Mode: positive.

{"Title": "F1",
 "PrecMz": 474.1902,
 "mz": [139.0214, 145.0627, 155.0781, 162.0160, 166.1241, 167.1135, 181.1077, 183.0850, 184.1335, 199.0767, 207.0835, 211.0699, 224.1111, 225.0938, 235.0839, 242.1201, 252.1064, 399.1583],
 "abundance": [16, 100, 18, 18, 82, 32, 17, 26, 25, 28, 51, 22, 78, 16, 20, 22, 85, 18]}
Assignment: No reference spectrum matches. No formula scored well. Mass differences fit C2H5NO2 to 399.1583. Fragments with one fitting formula: 166.1241 C10H16NO+. Eluted at 228 s.

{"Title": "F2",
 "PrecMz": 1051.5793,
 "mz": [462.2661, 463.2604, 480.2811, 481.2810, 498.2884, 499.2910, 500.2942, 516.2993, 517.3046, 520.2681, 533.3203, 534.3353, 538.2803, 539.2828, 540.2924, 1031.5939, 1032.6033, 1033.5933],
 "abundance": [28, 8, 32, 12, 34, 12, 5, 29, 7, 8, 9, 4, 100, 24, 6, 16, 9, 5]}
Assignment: Ion formula probably C54H89N2O14P2+. The call may need more than this one scan. Eluted at 260 s.

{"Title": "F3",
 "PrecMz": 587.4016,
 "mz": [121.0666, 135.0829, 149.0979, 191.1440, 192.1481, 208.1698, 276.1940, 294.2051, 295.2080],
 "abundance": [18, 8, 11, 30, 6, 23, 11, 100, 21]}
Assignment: Tentatively Embutramide, CCC(CC)(CNC(=O)CCCO)c1cccc(OC)c1 (C17H27NO3, [2M+H]+). Another ion of the same compound would help confirm this. Eluted at 270 s.
Annotated peaks: 191.1440 C13H19O+; 208.1698 C13H22NO+; 294.2051 C17H28NO3+

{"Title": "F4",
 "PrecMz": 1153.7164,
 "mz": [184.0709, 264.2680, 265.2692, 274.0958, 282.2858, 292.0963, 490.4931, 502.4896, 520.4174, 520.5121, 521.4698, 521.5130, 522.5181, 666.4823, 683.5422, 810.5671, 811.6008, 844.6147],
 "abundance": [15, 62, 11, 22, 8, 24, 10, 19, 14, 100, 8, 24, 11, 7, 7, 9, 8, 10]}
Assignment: Ion formula probably C57H105N2O21+. Much of the strong signal is not assigned to this ion. Eluted at 440 s.

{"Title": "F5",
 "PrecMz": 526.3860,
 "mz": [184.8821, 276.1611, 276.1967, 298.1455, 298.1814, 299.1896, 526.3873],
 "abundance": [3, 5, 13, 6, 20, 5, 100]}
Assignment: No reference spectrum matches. Ranked ion formulas (unconfirmed): C33H52NO4+ (89% of fragment height). Eluted at 496 s.

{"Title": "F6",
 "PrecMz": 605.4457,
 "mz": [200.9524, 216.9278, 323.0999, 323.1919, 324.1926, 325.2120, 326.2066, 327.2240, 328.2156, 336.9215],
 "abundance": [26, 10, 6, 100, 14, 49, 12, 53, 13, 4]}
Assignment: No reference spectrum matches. Ranked ion formulas (unconfirmed): C32H66N2O4PS+ (83% of fragment height). The first would be C32H65N2O4PS as [M+H]+. Eluted at 572 s.

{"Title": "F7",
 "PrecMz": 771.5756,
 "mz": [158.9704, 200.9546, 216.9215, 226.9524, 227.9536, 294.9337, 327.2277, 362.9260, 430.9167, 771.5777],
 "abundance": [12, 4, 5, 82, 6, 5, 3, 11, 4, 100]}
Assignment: Ion formula probably C46H80N2O5P+. Another ion of the same compound would help confirm this. Eluted at 580 s.

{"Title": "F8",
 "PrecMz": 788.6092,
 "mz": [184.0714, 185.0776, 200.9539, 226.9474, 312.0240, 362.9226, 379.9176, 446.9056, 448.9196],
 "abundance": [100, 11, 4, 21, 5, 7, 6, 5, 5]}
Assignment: Ion formula probably C44H87NO8P+. Eluted at 608 s.

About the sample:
Source given for the study: animalia
MS platform: maXis
Preparation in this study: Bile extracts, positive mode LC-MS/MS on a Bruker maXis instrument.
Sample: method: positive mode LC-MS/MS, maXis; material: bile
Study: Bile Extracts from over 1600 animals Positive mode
